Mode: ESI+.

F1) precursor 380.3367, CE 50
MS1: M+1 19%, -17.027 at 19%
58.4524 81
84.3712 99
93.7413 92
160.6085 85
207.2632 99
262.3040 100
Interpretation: Tentative composition C20H46NO5+. A better scan would help confirm this. Some main peaks are unassigned, so the spectrum may be mixed. Retention 3.1 min.

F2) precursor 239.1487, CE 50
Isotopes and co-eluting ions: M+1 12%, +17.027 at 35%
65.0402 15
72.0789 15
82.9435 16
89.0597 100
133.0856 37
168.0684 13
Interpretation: Tentatively pentaethylene glycol, OCCOCCOCCOCCOCCO (C10H22O6, [M+H]+). Retention 3.1 min.
Ranked candidates for C10H22O6 [M+H]+: pentaethylene glycol, OCCOCCOCCOCCOCCO (57%); not listed (43%)

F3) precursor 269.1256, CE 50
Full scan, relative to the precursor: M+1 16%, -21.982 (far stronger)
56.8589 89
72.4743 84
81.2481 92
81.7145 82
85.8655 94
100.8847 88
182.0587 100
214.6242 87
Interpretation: The ion is C14H18N2NaO2+. A better scan would help confirm this. Some main peaks are unassigned, so the spectrum may be mixed. Retention 3.1 min.

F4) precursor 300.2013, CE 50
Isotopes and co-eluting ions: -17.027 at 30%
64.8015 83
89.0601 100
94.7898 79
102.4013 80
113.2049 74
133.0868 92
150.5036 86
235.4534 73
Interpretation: Fragment formulas: 133.0868 C6H13O3+, 89.0601 C4H9O2+. Best structure, with high confidence: Hexaethylene glycol, OCCOCCOCCOCCOCCOCCO (C12H26O7, [M+NH4]+). Some main peaks are unassigned, so the spectrum may be mixed. Retention 3.1 min.

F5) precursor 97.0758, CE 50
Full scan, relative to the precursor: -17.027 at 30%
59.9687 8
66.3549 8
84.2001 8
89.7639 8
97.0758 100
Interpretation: The ion is C5H9N2+. A better scan would help confirm this. Retention 3.1 min.

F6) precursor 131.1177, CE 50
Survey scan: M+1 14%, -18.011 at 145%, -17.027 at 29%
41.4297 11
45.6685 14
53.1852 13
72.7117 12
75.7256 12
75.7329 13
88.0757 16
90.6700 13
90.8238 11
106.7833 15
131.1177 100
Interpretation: The ion is C6H15N2O+. A better scan would help confirm this. Retention 3.1 min.

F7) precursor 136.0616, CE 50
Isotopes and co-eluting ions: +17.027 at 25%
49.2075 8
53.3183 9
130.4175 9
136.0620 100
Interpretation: The ion is C5H6N5+. A better scan would help confirm this. Retention 3.1 min.

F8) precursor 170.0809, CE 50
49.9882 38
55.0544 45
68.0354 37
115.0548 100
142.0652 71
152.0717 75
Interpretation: Neutral losses: H2O to 152.0717. The ion is C8H12NO3+. A better scan would help confirm this. The spectrum may be mixed. Retention 3.1 min.

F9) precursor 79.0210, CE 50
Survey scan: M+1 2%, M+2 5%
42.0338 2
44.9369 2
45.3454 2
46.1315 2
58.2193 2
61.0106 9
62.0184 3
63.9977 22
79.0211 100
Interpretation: Neutral losses: H2O to 61.0106. Likely Dimethyl sulfoxide, C[S+](C)[O-] (C2H6OS, [M+H]+). Retention 3.1 min.
Ranked candidates for C2H6OS [M+H]+: Dimethyl sulfoxide, C[S+](C)[O-] (90%); not listed (10%)

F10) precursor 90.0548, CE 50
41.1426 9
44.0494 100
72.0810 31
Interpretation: Neutral losses: CH2O2 to 44.0494. Tentatively Alanine, CC(N)C(=O)O (C3H7NO2, [M+H]+). Likely class: Carboxylic acids and derivatives. Retention 3.1 min.
Ranked candidates for C3H7NO2 [M+H]+: Alanine, CC(N)C(=O)O (51%); Sarcosine, CNCC(=O)O (13%); not listed (36%)

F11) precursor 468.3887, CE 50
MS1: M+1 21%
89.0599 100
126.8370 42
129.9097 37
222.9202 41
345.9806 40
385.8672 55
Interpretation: Tentative composition C24H54NO7+. Some main peaks are unassigned, so the spectrum may be mixed. Retention 3.1 min.

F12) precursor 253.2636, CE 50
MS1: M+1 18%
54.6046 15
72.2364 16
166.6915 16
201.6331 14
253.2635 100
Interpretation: Tentative composition C16H33N2+. A better scan would help confirm this. Retention 3.2 min.

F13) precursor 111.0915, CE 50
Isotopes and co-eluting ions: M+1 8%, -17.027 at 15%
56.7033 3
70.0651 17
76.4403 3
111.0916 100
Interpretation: The ion is C6H11N2+. A better scan would help confirm this. Retention 3.2 min.

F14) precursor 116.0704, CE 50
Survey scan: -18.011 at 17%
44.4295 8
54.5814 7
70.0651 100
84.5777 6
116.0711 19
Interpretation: Neutral losses: CH2O2 to 70.0651. Likely formula C5H9NO2 ([M+H]+, ion C5H10NO2+). Likely class: Carboxylic acids and derivatives. A better scan would help confirm this. Retention 3.2 min.
Ranked candidates for C5H9NO2 [M+H]+: Proline, O=C(O)C1CCCN1 (33%); not listed (67%)

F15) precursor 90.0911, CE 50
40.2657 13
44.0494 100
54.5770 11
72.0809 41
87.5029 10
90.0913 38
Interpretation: Neutral losses: H2O to 72.0809, C2H6O to 44.0494. Assigned ions: 72.0809 C4H10N+, 44.0494 C2H6N+. Likely formula C4H11NO ([M+H]+, ion C4H12NO+). Likely class: Organonitrogen compounds. The spectrum may be mixed. Retention 3.2 min.
Ranked candidates for C4H11NO [M+H]+: 2-(ethylamino)ethanol, CCNCCO (27%); Dimethylethanolamine, CN(C)CCO (25%); 3-(methylamino)propan-1-ol, CNCCCO (5%); not listed (43%)

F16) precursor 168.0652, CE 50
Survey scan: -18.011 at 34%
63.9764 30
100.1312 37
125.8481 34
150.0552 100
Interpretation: Neutral losses: H2O to 150.0552. Likely formula C8H9NO3 ([M+H]+, ion C8H10NO3+). Some main peaks are unassigned, so the spectrum may be mixed. Retention 3.2 min.

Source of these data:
Organism: Homo sapiens (uninfected)
Acquired on: Thermo Orbitrap Exploris 240
Sample metadata: time: 8 h; treatment: vehicle (DMSO); health: uninfected; material: red blood cells; chromatography: HILIC; Atlantis Premier BEH Z-HILIC (100 x 2.1mm, 1.7um)
Data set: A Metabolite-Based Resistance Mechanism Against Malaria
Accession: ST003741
